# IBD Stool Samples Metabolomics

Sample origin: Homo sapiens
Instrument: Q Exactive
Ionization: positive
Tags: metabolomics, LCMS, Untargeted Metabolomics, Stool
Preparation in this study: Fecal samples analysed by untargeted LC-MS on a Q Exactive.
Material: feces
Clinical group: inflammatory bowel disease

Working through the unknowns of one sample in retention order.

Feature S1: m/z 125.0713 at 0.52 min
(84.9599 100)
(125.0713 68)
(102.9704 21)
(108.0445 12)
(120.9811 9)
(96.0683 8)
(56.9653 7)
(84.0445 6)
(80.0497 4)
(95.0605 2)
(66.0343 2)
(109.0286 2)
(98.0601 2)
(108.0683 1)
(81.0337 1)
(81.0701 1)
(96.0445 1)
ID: Ion formula probably C6H9N2O+. The call may need more than this one scan. Much of the strong signal is not assigned to this ion.

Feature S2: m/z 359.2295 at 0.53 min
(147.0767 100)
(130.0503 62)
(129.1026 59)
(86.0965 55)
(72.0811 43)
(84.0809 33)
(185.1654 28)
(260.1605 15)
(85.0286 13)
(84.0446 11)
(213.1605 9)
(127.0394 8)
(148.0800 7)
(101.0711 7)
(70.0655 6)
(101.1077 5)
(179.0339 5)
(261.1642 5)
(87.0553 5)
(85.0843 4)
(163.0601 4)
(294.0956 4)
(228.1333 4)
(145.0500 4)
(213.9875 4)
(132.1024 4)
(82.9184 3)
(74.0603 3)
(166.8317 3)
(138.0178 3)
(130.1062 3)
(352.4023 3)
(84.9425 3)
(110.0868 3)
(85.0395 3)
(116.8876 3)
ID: Ion C16H31N4O5+, likely [M+H]+ of C16H30N4O5; structure open. Class: Polypeptides.
Peaks:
260.1605: C11H22N3O4+
213.1605: C11H21N2O2+
185.1654: C10H21N2O+
179.0339: C9H7O4+
147.0767: C5H11N2O3+
130.0503: C5H8NO3+
129.1026: C6H13N2O+
127.0394: C6H7O3+
101.1077: C5H13N2+
101.0711: C4H9N2O+
87.0553: C3H7N2O+
86.0965: C5H12N+
85.0286: C4H5O2+
84.0809: C5H10N+
84.0446: C4H6NO+
72.0811: C4H10N+
70.0655: C4H8N+
Chance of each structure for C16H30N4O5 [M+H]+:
Val-Leu-Gln, CC(C)CC(NC(=O)C(N)C(C)C)C(=O)NC(CCC(N)=O)C(=O)O 0.21
Val-Ile-Gln, CCC(C)C(NC(=O)C(N)C(C)C)C(=O)NC(CCC(N)=O)C(=O)O 0.12
none of these 0.67

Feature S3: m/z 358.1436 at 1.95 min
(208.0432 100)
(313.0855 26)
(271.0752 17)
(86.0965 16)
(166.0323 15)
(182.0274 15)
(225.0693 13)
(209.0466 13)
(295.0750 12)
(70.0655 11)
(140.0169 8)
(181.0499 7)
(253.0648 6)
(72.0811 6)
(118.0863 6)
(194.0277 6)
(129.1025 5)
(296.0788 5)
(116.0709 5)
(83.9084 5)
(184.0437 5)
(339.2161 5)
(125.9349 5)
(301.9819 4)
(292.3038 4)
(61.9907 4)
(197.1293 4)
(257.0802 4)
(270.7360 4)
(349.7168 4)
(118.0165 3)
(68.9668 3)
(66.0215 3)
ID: Ion formula probably C15H24N3O5S+. Class: Carboxylic acids and derivatives.
Peaks:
313.0855: C13H17N2O5S+
295.0750: C13H15N2O4S+
271.0752: C11H15N2O4S+
253.0648: C11H13N2O3S+
225.0693: C10H13N2O2S+
208.0432: C10H10NO2S+
194.0277: C9H8NO2S+
184.0437: C8H10NO2S+
182.0274: C8H8NO2S+
181.0499: C9H9O4+
166.0323: C8H8NOS+
140.0169: C6H6NOS+
129.1025: C6H13N2O+
118.0863: C5H12NO2+
116.0709: C5H10NO2+
86.0965: C5H12N+
72.0811: C4H10N+
70.0655: C4H8N+
Chance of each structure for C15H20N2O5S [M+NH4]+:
CCOC(=O)C(CSc1cc(NC(C)=O)ccc1O)NC(C)=O (in silico) 0.11
none of these 0.89

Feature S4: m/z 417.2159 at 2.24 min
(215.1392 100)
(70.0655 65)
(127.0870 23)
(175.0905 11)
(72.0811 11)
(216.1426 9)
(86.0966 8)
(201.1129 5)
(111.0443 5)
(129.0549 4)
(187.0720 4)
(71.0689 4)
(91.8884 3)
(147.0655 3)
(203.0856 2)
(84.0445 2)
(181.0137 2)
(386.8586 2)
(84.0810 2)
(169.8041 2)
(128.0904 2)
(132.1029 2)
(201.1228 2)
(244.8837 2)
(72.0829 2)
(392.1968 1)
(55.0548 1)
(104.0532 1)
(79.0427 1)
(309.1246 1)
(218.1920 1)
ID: Fragments with one fitting formula: 127.0870 C6H11N2O+, 111.0443 C6H7O2+, 86.0966 C5H12N+, 72.0811 C4H10N+, 70.0655 C4H8N+. Commonly read as 70.0655 (proline immonium), though other structures fit. Formula: undetermined. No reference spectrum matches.

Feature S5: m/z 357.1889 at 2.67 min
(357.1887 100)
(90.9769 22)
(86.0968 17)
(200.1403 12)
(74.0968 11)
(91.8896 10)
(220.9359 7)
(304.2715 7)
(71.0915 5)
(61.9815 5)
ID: Fragments with one fitting formula: 86.0968 C5H12N+, 74.0968 C4H12N+. Commonly read as 86.0968 (leucine or isoleucine immonium), though other structures fit. Formula: undetermined. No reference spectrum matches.

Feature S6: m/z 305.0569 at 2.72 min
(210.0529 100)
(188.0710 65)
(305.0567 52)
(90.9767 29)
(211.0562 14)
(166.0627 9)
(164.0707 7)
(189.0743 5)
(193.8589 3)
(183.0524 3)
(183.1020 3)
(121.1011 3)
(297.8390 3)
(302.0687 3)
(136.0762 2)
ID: Ion formula probably C12H14N2NaO4S+. Another ion of the same compound would help confirm this.
Peaks:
305.0567: C12H14N2NaO4S+ precursor
210.0529: C11H9NNaO2+
188.0710: C11H10NO2+
166.0627: C10H9NNa+
164.0707: C9H10NO2+

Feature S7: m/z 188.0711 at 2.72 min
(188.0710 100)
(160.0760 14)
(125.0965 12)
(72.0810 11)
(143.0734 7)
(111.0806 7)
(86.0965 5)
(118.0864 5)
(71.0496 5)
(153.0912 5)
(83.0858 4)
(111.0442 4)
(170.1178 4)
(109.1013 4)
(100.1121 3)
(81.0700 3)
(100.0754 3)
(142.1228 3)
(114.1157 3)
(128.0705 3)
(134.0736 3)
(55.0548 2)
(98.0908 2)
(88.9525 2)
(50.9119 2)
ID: Mass differences fit CO to 160.0760. Fragments with one fitting formula: 125.0965 C8H13O+, 111.0806 C7H11O+, 109.1013 C8H13+, 55.0548 C4H7+. Formula: undetermined. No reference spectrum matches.

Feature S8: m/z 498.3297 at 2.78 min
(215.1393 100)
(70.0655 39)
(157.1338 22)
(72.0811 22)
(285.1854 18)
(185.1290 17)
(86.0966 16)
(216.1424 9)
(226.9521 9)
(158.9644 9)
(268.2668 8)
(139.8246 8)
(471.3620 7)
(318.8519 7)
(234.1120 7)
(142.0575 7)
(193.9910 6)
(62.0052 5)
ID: Fragments with one fitting formula: 157.1338 C8H17N2O+, 86.0966 C5H12N+, 72.0811 C4H10N+, 70.0655 C4H8N+. Commonly read as 86.0966 (leucine or isoleucine immonium), 70.0655 (proline immonium), though other structures fit. Formula: undetermined. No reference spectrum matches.

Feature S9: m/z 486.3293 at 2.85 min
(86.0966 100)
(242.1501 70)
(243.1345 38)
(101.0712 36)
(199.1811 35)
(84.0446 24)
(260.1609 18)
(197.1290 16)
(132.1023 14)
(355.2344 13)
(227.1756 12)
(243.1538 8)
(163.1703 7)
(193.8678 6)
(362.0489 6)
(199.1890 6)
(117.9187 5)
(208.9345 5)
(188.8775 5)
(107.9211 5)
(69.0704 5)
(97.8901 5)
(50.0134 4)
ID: Ion C23H44N5O6+, likely [M+H]+ of C23H43N5O6; structure open.
Peaks:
355.2344: C17H31N4O4+
260.1609: C11H22N3O4+
243.1345: C11H19N2O4+
242.1501: C11H20N3O3+
227.1756: C12H23N2O2+
199.1811: C11H23N2O+
197.1290: C10H17N2O2+
132.1023: C6H14NO2+
101.0712: C4H9N2O+
86.0966: C5H12N+
84.0446: C4H6NO+
69.0704: C5H9+

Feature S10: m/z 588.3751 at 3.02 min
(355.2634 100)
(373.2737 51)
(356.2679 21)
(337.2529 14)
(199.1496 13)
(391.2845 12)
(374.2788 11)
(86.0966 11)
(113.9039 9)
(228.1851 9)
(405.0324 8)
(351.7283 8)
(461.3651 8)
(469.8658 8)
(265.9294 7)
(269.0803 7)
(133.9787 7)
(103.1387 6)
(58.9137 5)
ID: Ion formula probably C30H54NO10+. Another ion of the same compound would help confirm this. Much of the strong signal is not assigned to this ion.

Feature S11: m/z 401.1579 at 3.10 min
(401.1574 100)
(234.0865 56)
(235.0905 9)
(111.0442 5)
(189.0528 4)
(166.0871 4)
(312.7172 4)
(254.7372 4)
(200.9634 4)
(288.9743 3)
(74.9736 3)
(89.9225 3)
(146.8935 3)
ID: Ion C20H26NaO7+, likely [M+Na]+ of C20H26O7; structure open. Another ion of the same compound would help confirm this.
Peaks:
401.1574: C20H26NaO7+ precursor
234.0865: C11H15NaO4+•
189.0528: C9H10NaO3+
111.0442: C6H7O2+

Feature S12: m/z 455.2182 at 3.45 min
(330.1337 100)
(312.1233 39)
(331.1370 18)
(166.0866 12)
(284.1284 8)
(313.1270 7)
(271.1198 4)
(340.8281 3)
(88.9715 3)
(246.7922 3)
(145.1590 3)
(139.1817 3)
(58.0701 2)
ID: Ion formula probably C25H31N2O6+.
Peaks:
330.1337: C18H20NO5+
312.1233: C18H18NO4+
284.1284: C17H18NO3+
166.0866: C9H12NO2+

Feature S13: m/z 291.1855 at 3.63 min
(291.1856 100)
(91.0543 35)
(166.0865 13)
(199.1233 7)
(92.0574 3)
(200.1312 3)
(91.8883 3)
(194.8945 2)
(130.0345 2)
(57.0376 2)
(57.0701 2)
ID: Tentatively 1,3-dibenzyl-2,4,5-trimethyl-1H-imidazol-3-ium, Cc1c(C)[n+](Cc2ccccc2)c(C)n1Cc1ccccc1 (C20H23N2, [M]+).
Peaks:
291.1856: C20H23N2+ precursor
199.1233: C13H15N2+
91.0543: C7H7+
57.0701: C4H9+
Chance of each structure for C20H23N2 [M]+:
1,3-dibenzyl-2,4,5-trimethyl-1H-imidazol-3-ium, Cc1c(C)[n+](Cc2ccccc2)c(C)n1Cc1ccccc1 0.60
none of these 0.40

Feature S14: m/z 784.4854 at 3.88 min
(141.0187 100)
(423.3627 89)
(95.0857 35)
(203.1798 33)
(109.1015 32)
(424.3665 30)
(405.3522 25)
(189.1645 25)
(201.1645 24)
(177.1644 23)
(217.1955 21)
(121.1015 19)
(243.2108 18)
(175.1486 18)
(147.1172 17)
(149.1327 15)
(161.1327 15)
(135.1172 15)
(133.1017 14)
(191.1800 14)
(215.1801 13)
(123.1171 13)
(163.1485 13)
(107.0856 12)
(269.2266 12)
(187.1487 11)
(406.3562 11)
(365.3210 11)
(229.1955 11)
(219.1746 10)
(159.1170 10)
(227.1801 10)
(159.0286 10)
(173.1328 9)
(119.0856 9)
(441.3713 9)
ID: Likely Soyasaponin IV, CC1(C)CC(O)C2(C)CCC3(C)C(=CCC4C5(C)CCC(OC6OC(C(=O)O)C(O)C(O)C6OC6OCC(O)C(O)C6O)C(C)(CO)C5CCC43C)C2C1 or a close isomer (C41H66O13, [M+NH4]+).
Peaks:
423.3627: C30H47O+
405.3522: C30H45+
365.3210: C27H41+
269.2266: C20H29+
243.2108: C18H27+
229.1955: C17H25+
227.1801: C17H23+
219.1746: C15H23O+
217.1955: C16H25+
215.1801: C16H23+
203.1798: C15H23+
201.1645: C15H21+
191.1800: C14H23+
189.1645: C14H21+
187.1487: C14H19+
177.1644: C13H21+
175.1486: C13H19+
173.1328: C13H17+
163.1485: C12H19+
161.1327: C12H17+
159.1170: C12H15+
159.0286: C6H7O5+
149.1327: C11H17+
147.1172: C11H15+
141.0187: C6H5O4+
135.1172: C10H15+
133.1017: C10H13+
123.1171: C9H15+
121.1015: C9H13+
119.0856: C9H11+
109.1015: C8H13+
107.0856: C8H11+
95.0857: C7H11+

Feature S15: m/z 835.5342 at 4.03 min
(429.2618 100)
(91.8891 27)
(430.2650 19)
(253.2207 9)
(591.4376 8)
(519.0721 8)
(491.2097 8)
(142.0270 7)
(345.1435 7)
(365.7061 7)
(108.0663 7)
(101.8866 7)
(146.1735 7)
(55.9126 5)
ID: The ion is C48H76NaO10+. A better scan would help confirm this.
Peaks:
429.2618: C24H38NaO5+

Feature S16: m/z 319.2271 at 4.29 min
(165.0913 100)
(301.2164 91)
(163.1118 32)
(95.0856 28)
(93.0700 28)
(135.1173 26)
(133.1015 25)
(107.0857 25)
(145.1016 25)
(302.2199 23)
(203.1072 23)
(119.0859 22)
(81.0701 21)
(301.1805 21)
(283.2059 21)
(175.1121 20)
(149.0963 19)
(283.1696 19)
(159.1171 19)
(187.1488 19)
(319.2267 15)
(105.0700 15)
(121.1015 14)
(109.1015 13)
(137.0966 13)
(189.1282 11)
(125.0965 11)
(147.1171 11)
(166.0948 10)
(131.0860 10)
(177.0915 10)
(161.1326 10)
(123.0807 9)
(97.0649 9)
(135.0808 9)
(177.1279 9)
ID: Likely Steviol, C=C1CC23CCC4C(C)(C(=O)O)CCCC4(C)C2CCC1(O)C3 (C20H30O3, [M+H]+).
Peaks:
319.2267: C20H31O3+ precursor
301.2164: C20H29O2+
283.2059: C20H27O+
203.1072: C13H15O2+
189.1282: C13H17O+
187.1488: C14H19+
177.1279: C12H17O+
177.0915: C11H13O2+
175.1121: C12H15O+
165.0913: C10H13O2+
163.1118: C11H15O+
161.1326: C12H17+
159.1171: C12H15+
149.0963: C10H13O+
147.1171: C11H15+
145.1016: C11H13+
137.0966: C9H13O+
135.1173: C10H15+
135.0808: C9H11O+
133.1015: C10H13+
131.0860: C10H11+
125.0965: C8H13O+
123.0807: C8H11O+
121.1015: C9H13+
119.0859: C9H11+
109.1015: C8H13+
107.0857: C8H11+
105.0700: C8H9+
97.0649: C6H9O+
95.0856: C7H11+
93.0700: C7H9+
81.0701: C6H9+
Chance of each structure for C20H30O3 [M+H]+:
Steviol, C=C1CC23CCC4C(C)(C(=O)O)CCCC4(C)C2CCC1(O)C3 0.73
none of these 0.27
